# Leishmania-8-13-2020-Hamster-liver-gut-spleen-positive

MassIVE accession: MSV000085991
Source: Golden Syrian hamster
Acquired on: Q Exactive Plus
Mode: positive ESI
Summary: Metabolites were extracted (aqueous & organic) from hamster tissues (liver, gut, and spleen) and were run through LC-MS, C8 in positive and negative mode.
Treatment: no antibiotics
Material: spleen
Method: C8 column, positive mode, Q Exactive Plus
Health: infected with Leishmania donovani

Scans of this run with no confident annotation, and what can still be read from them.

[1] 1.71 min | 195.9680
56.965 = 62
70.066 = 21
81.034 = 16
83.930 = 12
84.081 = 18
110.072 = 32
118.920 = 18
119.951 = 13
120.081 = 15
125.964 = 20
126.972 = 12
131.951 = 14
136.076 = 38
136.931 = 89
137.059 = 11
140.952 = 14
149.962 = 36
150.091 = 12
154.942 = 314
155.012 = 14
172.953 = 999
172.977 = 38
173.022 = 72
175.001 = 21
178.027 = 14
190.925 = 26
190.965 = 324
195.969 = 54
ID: Likely inorganic or metal-containing ion. Estimated probability 0.80.

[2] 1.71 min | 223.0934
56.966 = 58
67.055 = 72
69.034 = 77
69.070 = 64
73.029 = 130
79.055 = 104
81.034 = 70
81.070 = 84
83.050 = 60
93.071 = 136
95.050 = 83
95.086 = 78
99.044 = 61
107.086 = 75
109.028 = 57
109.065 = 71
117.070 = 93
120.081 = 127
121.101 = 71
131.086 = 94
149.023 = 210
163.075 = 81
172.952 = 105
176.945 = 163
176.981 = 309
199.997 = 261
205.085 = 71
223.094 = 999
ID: Low-mass fragments fit 121.101 C9H13+, 107.086 C8H11+, 95.086 C7H11+, 95.050 C6H7O+, 93.071 C7H9+, 83.050 C5H7O+, 81.070 C6H9+, 81.034 C5H5O+, 79.055 C6H7+, 73.029 C3H5O2+, 69.070 C5H9+, 69.034 C4H5O+, 67.055 C5H7+.

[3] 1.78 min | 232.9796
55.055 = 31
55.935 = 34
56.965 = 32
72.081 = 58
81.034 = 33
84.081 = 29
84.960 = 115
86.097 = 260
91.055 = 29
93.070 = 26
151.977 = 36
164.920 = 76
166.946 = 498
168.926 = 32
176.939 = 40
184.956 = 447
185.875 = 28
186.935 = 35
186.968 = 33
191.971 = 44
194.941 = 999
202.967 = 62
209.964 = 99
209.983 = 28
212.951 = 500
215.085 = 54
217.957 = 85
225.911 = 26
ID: Likely inorganic or metal-containing ion. Estimated probability 0.80.

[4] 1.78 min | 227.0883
55.055 = 98 C4H7+ (C5H9NaO5 lost)
56.965 = 95
57.071 = 82 C4H9+ (C5H7NaO5 lost)
67.055 = 129 C5H7+ (C4H9NaO5 lost)
69.070 = 178 C5H9+ (C4H7NaO5 lost)
70.928 = 114
79.055 = 114 C6H7+ (C3H9NaO5 lost)
81.070 = 173 C6H9+ (C3H7NaO5 lost)
83.086 = 111 C6H11+ (C3H5NaO5 lost)
84.960 = 183
90.977 = 425
93.070 = 126 C7H9+ (C2H7NaO5 lost)
95.086 = 139 C7H11+ (C2H5NaO5 lost)
97.065 = 95 C6H9O+ (C3H7NaO4 lost)
97.101 = 108 C7H13+ (C2H3NaO5 lost)
107.085 = 132 C8H11+ (CH5NaO5 lost)
109.101 = 121 C8H13+ (CH3NaO5 lost)
113.963 = 121
121.102 = 121
135.117 = 90
136.062 = 106
154.941 = 134
172.952 = 130
191.107 = 85
203.938 = 208
208.944 = 135
209.079 = 80 C9H14NaO4+ (H2O lost)
227.088 = 999 C9H16NaO5+ precursor
ID: Tentative composition C9H16NaO5+. The call may need more than this one scan. Estimated probability 0.76.

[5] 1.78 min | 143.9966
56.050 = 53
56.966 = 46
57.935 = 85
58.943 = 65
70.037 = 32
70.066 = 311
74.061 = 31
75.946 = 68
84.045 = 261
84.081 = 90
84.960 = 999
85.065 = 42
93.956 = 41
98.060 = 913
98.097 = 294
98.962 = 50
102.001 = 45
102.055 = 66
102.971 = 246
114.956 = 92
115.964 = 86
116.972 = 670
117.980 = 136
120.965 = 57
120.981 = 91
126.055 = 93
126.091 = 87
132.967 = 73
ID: Probably not a sample metabolite as such: calcium adduct ion, CaC4H5N2Na+. A better scan would help confirm this. Estimated probability 0.78.

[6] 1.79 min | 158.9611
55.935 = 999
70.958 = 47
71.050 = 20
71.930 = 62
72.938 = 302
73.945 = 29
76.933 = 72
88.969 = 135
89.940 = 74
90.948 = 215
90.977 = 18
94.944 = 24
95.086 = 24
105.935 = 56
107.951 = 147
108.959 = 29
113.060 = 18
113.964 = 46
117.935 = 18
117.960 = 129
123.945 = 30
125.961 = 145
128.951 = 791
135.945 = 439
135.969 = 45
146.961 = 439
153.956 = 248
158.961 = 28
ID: Likely inorganic or metal-containing ion. Estimated probability 0.80.

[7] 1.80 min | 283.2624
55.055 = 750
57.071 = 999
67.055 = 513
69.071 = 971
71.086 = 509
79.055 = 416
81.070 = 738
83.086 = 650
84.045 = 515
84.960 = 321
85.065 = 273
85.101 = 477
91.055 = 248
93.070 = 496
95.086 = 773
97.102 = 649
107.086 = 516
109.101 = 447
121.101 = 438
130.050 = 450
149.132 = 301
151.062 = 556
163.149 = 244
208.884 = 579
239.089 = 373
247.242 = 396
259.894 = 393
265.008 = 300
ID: Neutral losses: 2 H2O to 247.242. Low-mass fragments fit 109.101 C8H13+, 97.102 C7H13+, 95.086 C7H11+, 85.101 C6H13+, 85.065 C5H9O+, 83.086 C6H11+, 81.070 C6H9+, 79.055 C6H7+, 71.086 C5H11+, 69.071 C5H9+, 67.055 C5H7+, 57.071 C4H9+, 55.055 C4H7+.

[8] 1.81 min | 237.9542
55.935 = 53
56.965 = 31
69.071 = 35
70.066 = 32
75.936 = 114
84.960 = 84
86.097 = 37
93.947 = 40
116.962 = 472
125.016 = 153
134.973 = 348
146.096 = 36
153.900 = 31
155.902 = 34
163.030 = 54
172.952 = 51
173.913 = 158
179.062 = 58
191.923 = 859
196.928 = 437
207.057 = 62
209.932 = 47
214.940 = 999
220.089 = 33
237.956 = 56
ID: Likely inorganic or metal-containing ion. Estimated probability 0.80.

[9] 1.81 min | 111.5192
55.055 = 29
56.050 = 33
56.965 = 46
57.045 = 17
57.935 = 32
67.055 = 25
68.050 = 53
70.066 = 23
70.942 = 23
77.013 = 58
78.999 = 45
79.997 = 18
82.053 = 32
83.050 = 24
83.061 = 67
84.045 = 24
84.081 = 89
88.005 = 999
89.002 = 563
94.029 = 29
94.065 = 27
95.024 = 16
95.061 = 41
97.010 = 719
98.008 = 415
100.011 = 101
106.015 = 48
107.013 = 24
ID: No confident match or formula.

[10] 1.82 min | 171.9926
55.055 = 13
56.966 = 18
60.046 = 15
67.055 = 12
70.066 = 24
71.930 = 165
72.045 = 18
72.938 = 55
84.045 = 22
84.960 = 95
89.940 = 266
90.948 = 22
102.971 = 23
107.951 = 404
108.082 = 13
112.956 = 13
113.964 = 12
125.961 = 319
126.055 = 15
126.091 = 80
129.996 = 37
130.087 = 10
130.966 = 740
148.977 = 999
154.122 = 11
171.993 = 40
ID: Likely inorganic or metal-containing ion. Estimated probability 0.80.

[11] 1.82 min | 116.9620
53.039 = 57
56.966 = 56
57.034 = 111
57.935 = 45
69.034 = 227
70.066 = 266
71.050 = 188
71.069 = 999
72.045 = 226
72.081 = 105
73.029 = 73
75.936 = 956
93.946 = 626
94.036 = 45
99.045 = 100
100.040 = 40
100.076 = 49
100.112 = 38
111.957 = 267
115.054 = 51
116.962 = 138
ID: No annotation.

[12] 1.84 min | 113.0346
67.055 = 20
68.014 = 5
68.050 = 8
69.034 = 15
70.029 = 356 C3H4NO+ (HNCO lost)
70.066 = 13
71.050 = 12
89.002 = 7
90.001 = 28
95.024 = 28 C4H3N2O+ (H2O lost)
95.049 = 11
96.008 = 209 C4H2NO2+ (NH3 lost)
96.045 = 9
99.006 = 25
113.035 = 999 C4H5N2O2+ precursor
ID: Tentatively Uracil, O=c1cc[nH]c(=O)[nH]1 (C4H4N2O2, [M+H]+). Class: Diazines. Estimated probability 0.66.
Candidates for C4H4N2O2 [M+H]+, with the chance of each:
Uracil, O=c1cc[nH]c(=O)[nH]1: 0.66
something else: 0.34

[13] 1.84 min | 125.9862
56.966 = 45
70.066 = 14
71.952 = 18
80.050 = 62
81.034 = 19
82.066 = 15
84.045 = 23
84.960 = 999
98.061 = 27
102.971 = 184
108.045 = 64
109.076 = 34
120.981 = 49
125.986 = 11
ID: Probably not a sample metabolite as such: calcium adduct ion, CaC3H4NO2+. Estimated probability 0.65.

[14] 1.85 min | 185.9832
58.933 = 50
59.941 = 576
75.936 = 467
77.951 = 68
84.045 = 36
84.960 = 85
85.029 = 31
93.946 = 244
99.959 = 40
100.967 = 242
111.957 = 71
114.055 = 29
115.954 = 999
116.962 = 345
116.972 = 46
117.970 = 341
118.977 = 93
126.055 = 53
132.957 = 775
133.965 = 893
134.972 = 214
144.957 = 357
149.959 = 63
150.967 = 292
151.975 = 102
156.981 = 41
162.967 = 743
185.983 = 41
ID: Likely inorganic or metal-containing ion. Estimated probability 0.80.

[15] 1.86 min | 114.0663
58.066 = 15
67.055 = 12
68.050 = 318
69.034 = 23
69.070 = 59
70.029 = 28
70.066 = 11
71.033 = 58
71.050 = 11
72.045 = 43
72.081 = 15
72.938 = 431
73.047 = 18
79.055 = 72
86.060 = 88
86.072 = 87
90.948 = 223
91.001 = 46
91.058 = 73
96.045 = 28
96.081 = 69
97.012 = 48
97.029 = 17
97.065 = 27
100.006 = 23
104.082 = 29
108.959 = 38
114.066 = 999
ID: Tentative composition C4H8N3O+.
